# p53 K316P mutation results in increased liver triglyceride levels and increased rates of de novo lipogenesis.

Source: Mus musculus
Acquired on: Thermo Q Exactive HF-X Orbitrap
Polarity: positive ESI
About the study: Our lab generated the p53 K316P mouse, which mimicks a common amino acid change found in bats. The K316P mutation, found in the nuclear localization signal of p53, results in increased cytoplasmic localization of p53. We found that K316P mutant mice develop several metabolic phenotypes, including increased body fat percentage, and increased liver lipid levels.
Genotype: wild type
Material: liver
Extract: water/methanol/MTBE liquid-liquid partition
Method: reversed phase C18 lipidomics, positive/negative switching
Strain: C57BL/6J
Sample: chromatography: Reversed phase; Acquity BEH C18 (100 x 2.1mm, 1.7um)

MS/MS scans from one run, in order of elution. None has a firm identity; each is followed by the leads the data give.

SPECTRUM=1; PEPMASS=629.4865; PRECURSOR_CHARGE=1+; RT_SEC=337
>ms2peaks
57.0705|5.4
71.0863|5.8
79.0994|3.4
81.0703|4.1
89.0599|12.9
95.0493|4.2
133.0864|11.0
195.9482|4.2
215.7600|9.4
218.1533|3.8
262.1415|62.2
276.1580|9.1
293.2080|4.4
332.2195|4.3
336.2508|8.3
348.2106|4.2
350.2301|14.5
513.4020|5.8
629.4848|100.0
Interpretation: Small ions: 133.0864 C6H13O3+, 89.0599 C4H9O2+, 81.0703 C6H9+, 71.0863 C5H11+, 57.0705 C4H9+.

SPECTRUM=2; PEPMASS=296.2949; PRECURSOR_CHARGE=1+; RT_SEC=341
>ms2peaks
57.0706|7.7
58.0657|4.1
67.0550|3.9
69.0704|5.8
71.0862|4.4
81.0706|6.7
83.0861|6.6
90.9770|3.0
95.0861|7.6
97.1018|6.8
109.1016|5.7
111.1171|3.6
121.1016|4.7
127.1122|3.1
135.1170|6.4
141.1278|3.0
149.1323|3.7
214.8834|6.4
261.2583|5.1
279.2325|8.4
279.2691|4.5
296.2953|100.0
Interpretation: Ion formula C19H38NO+; adduct and structure open.
Peak assignments: 57.0706 C4H9+; 58.0657 C3H8N+; 67.0550 C5H7+; 69.0704 C5H9+; 71.0862 C5H11+; 81.0706 C6H9+; 83.0861 C6H11+; 95.0861 C7H11+; 97.1018 C7H13+ (C12H25NO lost); 109.1016 C8H13+ (C11H25NO lost); 111.1171 C8H15+ (C11H23NO lost); 121.1016 C9H13+ (C10H25NO lost); 127.1122 C8H15O+ (C11H23N lost); 135.1170 C10H15+ (C9H23NO lost); 141.1278 C9H17O+ (C10H21N lost); 149.1323 C11H17+ (C8H21NO lost); 261.2583 C19H33+ (H2O + NH3 lost); 279.2691 C19H35O+ (NH3 lost); 296.2953 C19H38NO+ precursor

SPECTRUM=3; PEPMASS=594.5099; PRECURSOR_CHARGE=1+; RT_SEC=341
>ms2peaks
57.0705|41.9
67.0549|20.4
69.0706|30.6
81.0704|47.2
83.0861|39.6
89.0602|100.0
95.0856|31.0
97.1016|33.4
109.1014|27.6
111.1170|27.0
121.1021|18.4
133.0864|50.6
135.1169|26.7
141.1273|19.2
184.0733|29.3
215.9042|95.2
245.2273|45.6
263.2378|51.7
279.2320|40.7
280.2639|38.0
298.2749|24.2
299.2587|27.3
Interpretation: Best ion formula, uncertain: C36H68NO5+. This ion alone may not settle the call.
Peak assignments: 57.0705 C4H9+; 67.0549 C5H7+; 69.0706 C5H9+; 81.0704 C6H9+; 83.0861 C6H11+; 95.0856 C7H11+; 97.1016 C7H13+; 109.1014 C8H13+; 111.1170 C8H15+; 121.1021 C9H13+; 135.1169 C10H15+; 141.1273 C9H17O+; 184.0733 C9H12O4+•; 245.2273 C18H29+; 263.2378 C18H31O+; 279.2320 C18H31O2+; 280.2639 C18H34NO+; 298.2749 C18H36NO2+; 299.2587 C18H35O3+
